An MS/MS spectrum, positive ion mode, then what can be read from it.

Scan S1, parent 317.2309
above 50% of base peak: m/z 149.0589 [C9H9O2+]
10-50%: m/z 157.0869 [C8H13O3+],150.0645,105.0345 [C7H5O+],111.0807 [C7H11O+],106.0373,279.2456
below 10%: m/z 243.2124,185.1194,297.0703
Best ion formula, uncertain: C17H33O5+. The call may need more than this one scan. (p = 0.54). Observed at 4.4 min.

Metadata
Species: Homo sapiens
Instrument: maXis
Material: skin swab
Project: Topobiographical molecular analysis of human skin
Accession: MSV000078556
